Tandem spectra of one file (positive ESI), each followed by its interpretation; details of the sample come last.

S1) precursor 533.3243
462.2666, 100% <C26H40NO4S+ loss of H9NO3> | 516.2988, 53% | 498.2871, 50% <C26H44NO6S+ loss of H2O + NH3> | 463.2719, 43% | 337.2500, 37% | 480.2781, 36% | 148.0028, 16% | 500.2118, 15% | 227.1395, 15% <C16H19O+> | 533.3235, 14% <C26H49N2O7S+ (precursor)> | 319.2395, 13% | 484.2475, 12% | 208.0615, 12% <C7H14NO4S+> | 481.2790, 11% | 517.3008, 11% | 199.1472, 11% <C15H19+> | 481.2479, 10% | 126.0210, 10% <C2H8NO3S+>
Interpretation: Likely Taurocholic acid, CC(CCC(=O)NCCS(=O)(=O)O)C1CCC2C3C(O)CC4CC(O)CCC4(C)C3CC(O)C12C or a close isomer (C26H45NO7S, [M+NH4]+). Likely class: Steroids and steroid derivatives. Estimated probability 0.82. tR 354 s.
Ranked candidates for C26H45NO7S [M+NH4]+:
  Taurocholic acid, CC(CCC(=O)NCCS(=O)(=O)O)C1CCC2C3C(O)CC4CC(O)CCC4(C)C3CC(O)C12C (0.31)
  CC(CCC(=O)NCCS(=O)(=O)O)C1CCC2C3(O)CCC4CC(O)CCC4(C)C3CC(O)C12C (0.09)
  CC(CCC(=O)NCCS(=O)(=O)O)C1CCC2C3C(O)CC4CC(O)CCC4(C)C3(O)CCC12C (0.05)
  CC1CC(O)CC2CC(O)C3C(CC(O)C4(C)C(C(C)CCC(=O)NCCS(=O)(=O)O)CCC34)C12 (0.05)
  CC(CCC(=O)NCCS(=O)(=O)O)C1C(O)CC2C3C(O)CC4CC(O)CCC4(C)C3CCC21C (0.04)
  other (0.46)

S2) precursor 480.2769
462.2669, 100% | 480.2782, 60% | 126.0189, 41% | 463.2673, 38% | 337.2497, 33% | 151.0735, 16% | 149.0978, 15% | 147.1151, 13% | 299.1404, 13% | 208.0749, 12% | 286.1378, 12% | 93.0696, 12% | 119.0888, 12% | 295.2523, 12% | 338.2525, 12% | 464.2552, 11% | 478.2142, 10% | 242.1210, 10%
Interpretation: Fragments with one fitting formula: 147.1151 C11H15+, 93.0696 C7H9+. tR 356 s.

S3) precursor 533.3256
516.2988, 100% | 462.2650, 99% <C26H40NO4S+ loss of H9NO3> | 498.2885, 65% | 463.2728, 40% <C26H41NO4S+•> | 480.2767, 39% <C26H42NO5S+ loss of 2 H2O + NH3> | 337.2521, 28% | 319.2440, 23% | 499.2858, 23% | 148.0019, 19% | 518.3040, 17% | 481.2781, 16% | 185.1302, 16% <C14H17+> | 357.2142, 15% <C18H31NO6+•> | 159.1128, 15% | 228.1458, 15% | 403.0614, 13% | 337.2276, 13% <C19H33N2OS+> | 510.3712, 13%
Interpretation: Tentative composition C26H49N2O7S+. Likely class: Steroids and steroid derivatives. Estimated probability 0.89. tR 357 s.

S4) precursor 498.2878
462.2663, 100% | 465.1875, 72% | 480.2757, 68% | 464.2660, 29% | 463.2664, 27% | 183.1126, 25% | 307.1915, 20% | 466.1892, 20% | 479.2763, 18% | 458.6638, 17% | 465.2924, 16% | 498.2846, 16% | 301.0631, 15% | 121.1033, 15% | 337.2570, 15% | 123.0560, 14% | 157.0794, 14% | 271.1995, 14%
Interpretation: Tentative composition C26H44NO6S+. Possibly formed in the source. Some main peaks are unassigned, so the spectrum may be mixed. tR 359 s.

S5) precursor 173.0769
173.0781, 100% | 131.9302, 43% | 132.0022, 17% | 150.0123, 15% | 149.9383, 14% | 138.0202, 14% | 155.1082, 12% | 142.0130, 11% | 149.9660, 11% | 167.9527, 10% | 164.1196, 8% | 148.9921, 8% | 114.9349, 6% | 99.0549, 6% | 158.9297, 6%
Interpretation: Unknown. tR 362 s.

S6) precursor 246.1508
246.1516, 100% <C12H24NO2S+ (precursor)> | 229.1259, 11% | 142.1576, 8% <C9H20N+> | 200.1461, 7% <C11H22NS+ loss of CH2O2> | 143.1649, 2% | 183.1208, 1% | 152.1419, 1% <C10H18N+ loss of C2H6O2S> | 209.1516, 1% | 81.0705, 1% | 97.0998, 1% <C7H13+> | 134.0309, 1% | 145.0498, 1% | 107.0569, 1% | 116.0431, 1% | 76.0228, 1% | 175.0292, 1% | 179.0633, 1% | 244.0700, 1%
Interpretation: Likely formula C12H23NO2S ([M+H]+, ion C12H24NO2S+). Estimated probability 0.79. tR 364 s.

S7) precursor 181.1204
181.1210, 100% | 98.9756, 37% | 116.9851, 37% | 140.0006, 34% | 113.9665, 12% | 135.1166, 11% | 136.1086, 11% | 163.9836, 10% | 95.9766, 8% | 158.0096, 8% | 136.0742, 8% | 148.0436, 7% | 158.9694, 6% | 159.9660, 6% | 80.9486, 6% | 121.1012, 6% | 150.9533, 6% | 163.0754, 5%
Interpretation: Fragments with one fitting formula: 135.1166 C10H15+, 121.1012 C9H13+. tR 364 s.

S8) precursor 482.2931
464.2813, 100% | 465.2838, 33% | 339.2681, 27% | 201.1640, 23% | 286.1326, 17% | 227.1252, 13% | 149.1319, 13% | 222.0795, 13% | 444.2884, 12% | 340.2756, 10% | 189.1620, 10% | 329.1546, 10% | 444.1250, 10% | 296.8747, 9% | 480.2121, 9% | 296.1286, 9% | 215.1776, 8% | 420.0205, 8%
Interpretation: Precursor loses H2O to 464.2813. Fragments with one fitting formula: 149.1319 C11H17+. tR 366 s.

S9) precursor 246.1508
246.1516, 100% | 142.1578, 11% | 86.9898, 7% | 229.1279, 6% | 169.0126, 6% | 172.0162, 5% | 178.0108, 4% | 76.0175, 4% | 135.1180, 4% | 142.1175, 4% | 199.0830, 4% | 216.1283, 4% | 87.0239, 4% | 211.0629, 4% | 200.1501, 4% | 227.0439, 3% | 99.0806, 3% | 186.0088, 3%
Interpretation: Tentative composition C12H24NO2S+. A better scan would help confirm this. tR 366 s.

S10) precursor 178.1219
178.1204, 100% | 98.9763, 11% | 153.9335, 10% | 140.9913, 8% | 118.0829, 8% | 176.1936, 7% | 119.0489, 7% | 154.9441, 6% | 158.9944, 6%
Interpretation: Tentative composition C11H16NO+. A better scan would help confirm this. tR 367 s.

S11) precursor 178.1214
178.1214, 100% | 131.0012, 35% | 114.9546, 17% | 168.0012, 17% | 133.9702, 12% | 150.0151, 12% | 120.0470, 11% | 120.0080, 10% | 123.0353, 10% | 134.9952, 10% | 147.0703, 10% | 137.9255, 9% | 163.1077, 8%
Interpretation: Tentative composition C11H16NO+. A better scan would help confirm this. Some main peaks are unassigned, so the spectrum may be mixed. tR 369 s.

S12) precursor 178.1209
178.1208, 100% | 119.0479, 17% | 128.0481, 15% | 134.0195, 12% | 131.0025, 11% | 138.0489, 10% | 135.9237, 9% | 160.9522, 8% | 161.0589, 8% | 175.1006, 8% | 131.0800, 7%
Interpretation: Tentative composition C11H16NO+. A better scan would help confirm this. tR 370 s.

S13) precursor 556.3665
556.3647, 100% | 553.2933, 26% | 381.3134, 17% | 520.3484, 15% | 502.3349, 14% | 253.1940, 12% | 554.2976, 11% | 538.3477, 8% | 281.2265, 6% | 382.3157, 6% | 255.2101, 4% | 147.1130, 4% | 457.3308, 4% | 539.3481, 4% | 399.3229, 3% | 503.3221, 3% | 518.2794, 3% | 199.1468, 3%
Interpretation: Tentative composition C30H54NO6S+. A better scan would help confirm this. tR 377 s.

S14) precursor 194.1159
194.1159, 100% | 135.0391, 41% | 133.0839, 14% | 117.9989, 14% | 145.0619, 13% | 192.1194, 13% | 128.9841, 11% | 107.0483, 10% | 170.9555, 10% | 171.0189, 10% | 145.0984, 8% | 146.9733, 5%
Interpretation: Tentative composition C11H16NO2+. A better scan would help confirm this. tR 377 s.

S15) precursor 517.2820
463.2499, 100% <C26H39O5S+ loss of 3 H2O> | 481.2600, 81% <C26H41O6S+ loss of 2 H2O> | 464.2527, 64% <C26H40O5S+•> | 482.2634, 22% | 337.2496, 20% <C24H33O+> | 465.2578, 20% | 199.1454, 18% <C15H19+> | 499.2747, 17% | 162.1113, 14% | 355.2582, 11% <C24H35O2+> | 400.1017, 11% | 480.2725, 10% | 498.4955, 9% | 470.4982, 9% | 327.0904, 9% | 351.0879, 8% | 213.1624, 8% <C16H21+> | 507.4879, 8%
Interpretation: Tentative composition C26H45O8S+. Likely class: Steroids and steroid derivatives. Estimated probability 0.79. tR 382 s.
Ranked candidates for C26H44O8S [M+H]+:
  CC(CCC(=O)OCCS(=O)(=O)O)C1CCC2C3C(O)CC4CC(O)CCC4(C)C3CC(O)C12C (0.15)
  other (0.85)

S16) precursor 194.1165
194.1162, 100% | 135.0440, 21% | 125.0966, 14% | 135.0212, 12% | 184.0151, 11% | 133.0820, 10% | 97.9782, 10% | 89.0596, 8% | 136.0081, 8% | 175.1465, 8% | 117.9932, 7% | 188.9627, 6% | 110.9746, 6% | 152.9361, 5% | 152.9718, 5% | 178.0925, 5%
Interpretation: Tentative composition C11H16NO2+. tR 382 s.

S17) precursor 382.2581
382.2571, 100% <C21H36NO5+ (precursor)> | 232.1164, 21% <C10H18NO5+> | 162.1329, 2% | 91.0514, 2% | 133.1003, 2% <C10H13+> | 233.1199, 2% | 323.1726, 1% | 254.9607, 1% | 109.0621, 1% | 257.9928, 1% | 354.9371, 1% | 172.0424, 1% | 277.0213, 1% | 151.1736, 1% | 85.0265, 1% <C4H5O2+> | 252.0668, 1% | 135.1177, 1% | 232.0536, 1%
Interpretation: Likely formula C21H35NO5 ([M+H]+, ion C21H36NO5+). A better scan would help confirm this. Estimated probability 0.72. tR 384 s.

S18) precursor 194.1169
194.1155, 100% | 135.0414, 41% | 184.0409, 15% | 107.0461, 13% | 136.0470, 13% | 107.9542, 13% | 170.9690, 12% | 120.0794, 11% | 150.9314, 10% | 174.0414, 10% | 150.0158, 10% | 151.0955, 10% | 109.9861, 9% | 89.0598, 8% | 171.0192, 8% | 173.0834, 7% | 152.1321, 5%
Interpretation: Likely formula C11H15NO2 ([M+H]+, ion C11H16NO2+). tR 384 s.

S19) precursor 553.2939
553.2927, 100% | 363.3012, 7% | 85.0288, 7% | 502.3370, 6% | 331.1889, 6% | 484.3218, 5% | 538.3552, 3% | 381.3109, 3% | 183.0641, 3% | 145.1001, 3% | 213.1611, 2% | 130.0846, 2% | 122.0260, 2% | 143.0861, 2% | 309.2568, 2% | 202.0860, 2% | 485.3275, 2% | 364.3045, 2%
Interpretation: Fragments with one fitting formula: 145.1001 C11H13+, 85.0288 C4H5O2+. tR 387 s.

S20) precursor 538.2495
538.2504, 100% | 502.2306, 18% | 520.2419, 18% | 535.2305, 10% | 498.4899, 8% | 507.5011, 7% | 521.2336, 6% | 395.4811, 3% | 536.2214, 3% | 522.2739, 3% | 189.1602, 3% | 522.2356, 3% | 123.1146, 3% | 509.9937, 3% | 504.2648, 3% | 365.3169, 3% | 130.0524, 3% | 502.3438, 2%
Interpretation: Formula candidates: C26H42ClNNaO7+ (50% of fragment height). tR 387 s.

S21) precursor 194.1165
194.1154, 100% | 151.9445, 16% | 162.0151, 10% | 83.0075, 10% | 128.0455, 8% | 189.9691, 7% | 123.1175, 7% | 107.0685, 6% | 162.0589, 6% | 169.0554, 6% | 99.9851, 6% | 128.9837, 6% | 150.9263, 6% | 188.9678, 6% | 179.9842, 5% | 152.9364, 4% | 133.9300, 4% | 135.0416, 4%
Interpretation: Tentative composition C11H16NO2+. tR 390 s.

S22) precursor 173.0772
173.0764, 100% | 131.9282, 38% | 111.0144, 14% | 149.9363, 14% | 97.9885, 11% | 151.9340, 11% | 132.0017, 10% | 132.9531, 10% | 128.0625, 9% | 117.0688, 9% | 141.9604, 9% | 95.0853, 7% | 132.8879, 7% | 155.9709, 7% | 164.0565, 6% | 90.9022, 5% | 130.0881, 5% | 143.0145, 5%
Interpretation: Not annotated. tR 392 s.

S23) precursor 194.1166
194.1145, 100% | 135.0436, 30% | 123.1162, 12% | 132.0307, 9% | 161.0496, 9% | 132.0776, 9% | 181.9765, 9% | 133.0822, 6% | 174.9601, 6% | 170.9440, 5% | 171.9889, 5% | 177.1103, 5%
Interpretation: Ion formula C11H16NO2+; adduct and structure open. tR 393 s.

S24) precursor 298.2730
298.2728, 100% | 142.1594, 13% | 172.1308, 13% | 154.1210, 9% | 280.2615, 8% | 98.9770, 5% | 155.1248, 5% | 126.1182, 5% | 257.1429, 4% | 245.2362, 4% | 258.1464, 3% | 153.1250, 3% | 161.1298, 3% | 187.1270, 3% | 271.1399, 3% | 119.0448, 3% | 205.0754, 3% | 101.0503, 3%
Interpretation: Ion formula C18H36NO2+; adduct and structure open. tR 394 s.

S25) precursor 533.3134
479.2835, 100% | 399.3238, 100% <C24H47O2S+> | 497.2913, 94% <C27H45O6S+ loss of 2 H2O> | 417.3321, 52% | 381.3159, 41% <C24H45OS+> | 480.2849, 34% | 498.2966, 31% | 400.3280, 27% | 382.3143, 19% | 511.0199, 18% | 531.3035, 16% | 499.2900, 13% | 515.3006, 11% <C27H47O7S+ loss of H2O> | 147.1145, 10% <C11H15+> | 213.1605, 9% <C16H21+> | 533.3134, 9% <C27H49O8S+ (precursor)> | 201.1655, 9% <C12H25S+> | 411.0202, 9%
Interpretation: Ion formula C27H49O8S+; adduct and structure open. Likely class: Steroids and steroid derivatives. Estimated probability 1.00. tR 398 s.

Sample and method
Sample origin: Mus musculus
Instrument: Bruker impact HD (Q-TOF)
Preparation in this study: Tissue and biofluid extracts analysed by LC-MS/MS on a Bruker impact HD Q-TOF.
Sample metadata: time: embryonic day 17.5
Study: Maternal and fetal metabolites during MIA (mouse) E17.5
